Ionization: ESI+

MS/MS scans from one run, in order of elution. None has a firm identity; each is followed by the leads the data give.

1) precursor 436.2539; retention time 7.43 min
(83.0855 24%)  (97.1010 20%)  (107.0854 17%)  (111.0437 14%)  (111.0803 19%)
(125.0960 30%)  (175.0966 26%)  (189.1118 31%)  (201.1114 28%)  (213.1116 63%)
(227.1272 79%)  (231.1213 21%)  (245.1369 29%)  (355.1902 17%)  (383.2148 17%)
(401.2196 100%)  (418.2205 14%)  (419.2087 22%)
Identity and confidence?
Ion formula C20H38NO9+; adduct and structure open. Likely class: Glycerolipids.

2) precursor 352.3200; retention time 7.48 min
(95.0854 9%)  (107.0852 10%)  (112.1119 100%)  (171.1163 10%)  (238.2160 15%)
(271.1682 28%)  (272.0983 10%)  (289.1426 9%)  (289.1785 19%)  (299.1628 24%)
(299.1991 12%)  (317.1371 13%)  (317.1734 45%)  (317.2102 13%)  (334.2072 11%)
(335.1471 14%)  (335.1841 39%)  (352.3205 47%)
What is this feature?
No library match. No formula scored well. Small ions: 112.1119 C7H14N+, 107.0852 C8H11+, 95.0854 C7H11+.

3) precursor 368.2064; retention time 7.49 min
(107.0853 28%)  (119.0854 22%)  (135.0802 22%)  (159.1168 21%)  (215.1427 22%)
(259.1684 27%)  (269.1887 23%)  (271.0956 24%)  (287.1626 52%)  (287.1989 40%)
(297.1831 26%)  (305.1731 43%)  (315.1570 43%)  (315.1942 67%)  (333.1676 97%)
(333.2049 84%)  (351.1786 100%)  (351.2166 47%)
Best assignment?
C19H30NO6+; most likely C19H26O6 as [M+NH4]+. No structure assigned. A better scan would help confirm this.

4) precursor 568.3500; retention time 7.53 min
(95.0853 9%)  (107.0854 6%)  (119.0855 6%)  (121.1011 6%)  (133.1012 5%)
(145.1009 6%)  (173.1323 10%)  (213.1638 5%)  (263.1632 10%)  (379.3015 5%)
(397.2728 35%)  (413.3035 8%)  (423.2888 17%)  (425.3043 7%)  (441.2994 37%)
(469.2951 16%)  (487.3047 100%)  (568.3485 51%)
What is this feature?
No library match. No formula scored well. Small ions: 173.1323 C13H17+, 107.0854 C8H11+, 95.0853 C7H11+.

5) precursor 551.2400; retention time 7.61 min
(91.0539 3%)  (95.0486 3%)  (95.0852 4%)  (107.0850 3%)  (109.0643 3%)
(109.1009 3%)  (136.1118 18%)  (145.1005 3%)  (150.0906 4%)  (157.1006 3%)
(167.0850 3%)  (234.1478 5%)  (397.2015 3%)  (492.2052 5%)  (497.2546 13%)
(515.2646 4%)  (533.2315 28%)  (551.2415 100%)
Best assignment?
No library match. No formula scored well. Precursor loses HCl to 515.2646. Small ions: 136.1118 C9H14N+, 109.0643 C7H9O+, 95.0852 C7H11+.

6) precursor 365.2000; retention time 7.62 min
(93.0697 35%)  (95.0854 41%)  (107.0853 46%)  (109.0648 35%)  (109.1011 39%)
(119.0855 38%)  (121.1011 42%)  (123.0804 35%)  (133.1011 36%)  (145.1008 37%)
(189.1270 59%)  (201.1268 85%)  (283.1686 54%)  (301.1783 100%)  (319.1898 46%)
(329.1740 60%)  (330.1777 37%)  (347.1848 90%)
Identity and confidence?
Reads as calcium adduct ion (CaC16H36NO3Cl+). A better scan would help confirm this.

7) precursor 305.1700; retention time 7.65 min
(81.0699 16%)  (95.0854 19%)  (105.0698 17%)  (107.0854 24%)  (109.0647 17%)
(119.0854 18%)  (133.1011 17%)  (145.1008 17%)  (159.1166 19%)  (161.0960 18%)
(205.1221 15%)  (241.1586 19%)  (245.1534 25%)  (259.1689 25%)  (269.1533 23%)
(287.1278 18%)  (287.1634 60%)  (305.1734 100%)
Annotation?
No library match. No formula scored well. Small ions: 119.0854 C9H11+, 107.0854 C8H11+, 95.0854 C7H11+.

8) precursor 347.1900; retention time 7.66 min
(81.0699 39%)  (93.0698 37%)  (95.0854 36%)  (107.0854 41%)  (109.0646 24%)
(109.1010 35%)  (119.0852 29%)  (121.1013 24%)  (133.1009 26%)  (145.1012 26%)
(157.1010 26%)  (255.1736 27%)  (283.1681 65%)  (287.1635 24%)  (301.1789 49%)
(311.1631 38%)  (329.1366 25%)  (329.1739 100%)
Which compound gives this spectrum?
Reads as calcium adduct ion (CaC16H34NO2Cl+).

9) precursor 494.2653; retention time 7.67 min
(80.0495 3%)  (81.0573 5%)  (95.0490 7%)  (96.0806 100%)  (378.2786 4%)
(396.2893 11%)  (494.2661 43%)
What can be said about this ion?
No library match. Ranked ion formulas (unconfirmed): C26H41NO6P+ (96% of fragment height). The first would be C26H40NO6P as [M+H]+. Precursor loses H3PO4 to 396.2893. Small ions: 96.0806 C6H10N+, 95.0490 C6H7O+.

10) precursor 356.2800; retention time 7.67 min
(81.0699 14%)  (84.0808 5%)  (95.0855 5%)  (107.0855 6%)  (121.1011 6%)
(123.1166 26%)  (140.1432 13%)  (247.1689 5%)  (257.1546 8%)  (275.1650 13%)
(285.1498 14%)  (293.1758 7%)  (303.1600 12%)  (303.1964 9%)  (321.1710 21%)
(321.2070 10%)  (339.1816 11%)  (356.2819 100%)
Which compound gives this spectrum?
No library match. No formula scored well. Small ions: 140.1432 C9H18N+, 123.1166 C9H15+, 81.0699 C6H9+.

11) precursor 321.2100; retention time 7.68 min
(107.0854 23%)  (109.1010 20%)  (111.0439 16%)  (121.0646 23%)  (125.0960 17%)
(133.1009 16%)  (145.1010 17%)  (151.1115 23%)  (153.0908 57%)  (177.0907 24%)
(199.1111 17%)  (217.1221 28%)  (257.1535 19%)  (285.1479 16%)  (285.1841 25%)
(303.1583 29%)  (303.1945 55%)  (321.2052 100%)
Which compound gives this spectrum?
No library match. No formula scored well. Small ions: 121.0646 C8H9O+, 109.1010 C8H13+, 107.0854 C8H11+.

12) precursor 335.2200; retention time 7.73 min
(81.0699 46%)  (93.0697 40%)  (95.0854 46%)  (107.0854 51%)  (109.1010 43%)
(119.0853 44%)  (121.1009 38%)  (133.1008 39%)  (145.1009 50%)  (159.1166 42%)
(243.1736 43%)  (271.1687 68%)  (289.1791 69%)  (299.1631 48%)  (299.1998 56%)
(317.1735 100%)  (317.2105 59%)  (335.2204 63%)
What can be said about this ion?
Tentative composition C20H31O4+.

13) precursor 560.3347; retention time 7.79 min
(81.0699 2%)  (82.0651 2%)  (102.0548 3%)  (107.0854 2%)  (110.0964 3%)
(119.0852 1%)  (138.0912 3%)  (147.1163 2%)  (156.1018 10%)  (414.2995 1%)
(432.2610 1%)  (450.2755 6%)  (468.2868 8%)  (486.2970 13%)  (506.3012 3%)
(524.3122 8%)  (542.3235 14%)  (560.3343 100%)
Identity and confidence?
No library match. Ranked ion formulas (unconfirmed): C28H51NO8P+ (100% of fragment height). The first would be C28H50NO8P as [M+H]+. Precursor loses H2O to 542.3235, 2 H2O to 524.3122, 3 H2O to 506.3012. Small ions: 156.1018 C8H14NO2+, 138.0912 C8H12NO+, 102.0548 C4H8NO2+.

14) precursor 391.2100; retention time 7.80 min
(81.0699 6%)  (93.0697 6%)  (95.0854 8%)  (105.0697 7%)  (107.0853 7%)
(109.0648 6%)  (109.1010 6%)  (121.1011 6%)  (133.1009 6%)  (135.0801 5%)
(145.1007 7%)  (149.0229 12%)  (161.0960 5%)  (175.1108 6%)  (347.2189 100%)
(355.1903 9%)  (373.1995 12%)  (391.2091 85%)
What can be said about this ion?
Tentative composition C20H32NaO6+.

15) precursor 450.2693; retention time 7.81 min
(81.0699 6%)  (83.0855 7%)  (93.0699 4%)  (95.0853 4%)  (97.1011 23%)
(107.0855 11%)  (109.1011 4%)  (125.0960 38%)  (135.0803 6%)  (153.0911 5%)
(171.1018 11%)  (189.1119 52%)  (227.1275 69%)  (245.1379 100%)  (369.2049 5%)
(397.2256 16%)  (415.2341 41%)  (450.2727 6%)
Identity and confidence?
Tentative composition C21H40NO9+.

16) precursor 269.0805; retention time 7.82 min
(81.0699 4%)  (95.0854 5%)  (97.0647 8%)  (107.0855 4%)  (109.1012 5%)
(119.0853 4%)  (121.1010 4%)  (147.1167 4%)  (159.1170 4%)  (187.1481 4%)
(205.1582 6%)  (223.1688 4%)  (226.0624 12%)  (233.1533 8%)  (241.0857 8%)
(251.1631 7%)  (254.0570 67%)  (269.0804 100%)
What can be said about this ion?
C16H13O4+; most likely C16H12O4 as [M+H]+. No structure assigned.

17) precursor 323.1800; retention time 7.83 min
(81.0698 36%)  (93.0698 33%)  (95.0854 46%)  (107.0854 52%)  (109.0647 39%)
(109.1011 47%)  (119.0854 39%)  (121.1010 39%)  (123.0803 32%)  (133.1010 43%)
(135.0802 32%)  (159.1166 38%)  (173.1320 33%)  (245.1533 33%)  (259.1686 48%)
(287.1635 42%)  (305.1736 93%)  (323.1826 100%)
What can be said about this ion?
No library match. No formula scored well. Small ions: 109.1011 C8H13+, 107.0854 C8H11+, 95.0854 C7H11+.

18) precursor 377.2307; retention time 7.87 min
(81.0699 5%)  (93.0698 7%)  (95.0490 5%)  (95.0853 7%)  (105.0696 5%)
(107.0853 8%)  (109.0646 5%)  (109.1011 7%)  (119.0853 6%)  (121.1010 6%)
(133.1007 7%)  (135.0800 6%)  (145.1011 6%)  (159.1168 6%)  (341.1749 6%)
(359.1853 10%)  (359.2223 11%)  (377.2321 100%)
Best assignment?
C22H33O5+; most likely C22H32O5 as [M+H]+. No structure assigned.

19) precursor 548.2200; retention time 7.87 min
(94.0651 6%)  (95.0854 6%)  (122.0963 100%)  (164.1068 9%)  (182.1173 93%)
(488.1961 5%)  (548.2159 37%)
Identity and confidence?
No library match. Ranked ion formulas (unconfirmed): C20H38NO16+ (97% of fragment height). Small ions: 164.1068 C10H14NO+, 122.0963 C8H12N+, 94.0651 C6H8N+.

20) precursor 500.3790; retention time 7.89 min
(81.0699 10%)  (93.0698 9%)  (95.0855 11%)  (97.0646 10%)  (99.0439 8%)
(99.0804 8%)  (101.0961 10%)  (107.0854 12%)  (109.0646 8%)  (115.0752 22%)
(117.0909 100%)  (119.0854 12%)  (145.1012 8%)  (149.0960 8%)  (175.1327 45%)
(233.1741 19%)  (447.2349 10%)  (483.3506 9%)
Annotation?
Likely PPG (8), CC(O)COC(C)COC(C)COC(C)COC(C)COC(C)COC(C)COC(C)CO or a close isomer (C24H50O9, [M+NH4]+). Likely class: Organooxygen compounds.
Chance of each structure for C24H50O9 [M+NH4]+: PPG (8), CC(O)COC(C)COC(C)COC(C)COC(C)COC(C)COC(C)COC(C)CO 21%; other 79%

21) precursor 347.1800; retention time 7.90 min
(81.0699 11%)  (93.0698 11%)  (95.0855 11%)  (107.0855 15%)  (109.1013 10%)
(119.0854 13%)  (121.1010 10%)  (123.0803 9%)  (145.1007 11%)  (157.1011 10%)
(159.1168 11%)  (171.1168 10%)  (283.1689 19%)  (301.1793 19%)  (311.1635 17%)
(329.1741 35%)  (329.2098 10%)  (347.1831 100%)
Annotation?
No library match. No formula scored well. Small ions: 119.0854 C9H11+, 107.0855 C8H11+, 81.0699 C6H9+.

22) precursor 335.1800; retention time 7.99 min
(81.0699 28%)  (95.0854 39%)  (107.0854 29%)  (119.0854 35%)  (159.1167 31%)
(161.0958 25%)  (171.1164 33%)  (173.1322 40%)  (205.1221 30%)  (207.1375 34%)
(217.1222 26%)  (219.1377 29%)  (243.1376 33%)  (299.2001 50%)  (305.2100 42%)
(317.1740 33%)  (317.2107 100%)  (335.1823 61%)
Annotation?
Reads as calcium adduct ion (CaC14H33NO3S+).

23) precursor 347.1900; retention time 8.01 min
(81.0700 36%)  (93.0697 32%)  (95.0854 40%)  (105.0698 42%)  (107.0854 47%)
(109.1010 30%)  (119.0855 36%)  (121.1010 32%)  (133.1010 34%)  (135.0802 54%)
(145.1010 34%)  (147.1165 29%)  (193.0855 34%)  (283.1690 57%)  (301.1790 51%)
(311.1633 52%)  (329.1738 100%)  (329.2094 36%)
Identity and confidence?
Reads as calcium adduct ion (CaC16H34NO2Cl+).

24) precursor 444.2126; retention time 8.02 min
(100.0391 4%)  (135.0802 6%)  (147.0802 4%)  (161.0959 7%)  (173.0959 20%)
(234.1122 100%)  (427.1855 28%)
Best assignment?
[M+NH4]+ of C23H26N2O6, probably CC(C)(c1ccc(OCC2CNC(=O)O2)cc1)c1ccc(OCC2CNC(=O)O2)cc1. Likely class: Benzene and substituted derivatives.
Chance of each structure for C23H26N2O6 [M+NH4]+: CC(C)(c1ccc(OCC2CNC(=O)O2)cc1)c1ccc(OCC2CNC(=O)O2)cc1 73%; other 27%

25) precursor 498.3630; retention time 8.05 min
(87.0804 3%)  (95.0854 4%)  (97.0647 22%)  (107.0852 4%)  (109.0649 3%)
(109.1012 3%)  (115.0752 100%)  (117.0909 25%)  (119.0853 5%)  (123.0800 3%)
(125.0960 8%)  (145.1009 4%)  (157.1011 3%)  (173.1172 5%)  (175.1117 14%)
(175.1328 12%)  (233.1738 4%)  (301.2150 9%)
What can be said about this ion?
C24H52NO9+; most likely C24H48O9 as [M+NH4]+. No structure assigned.
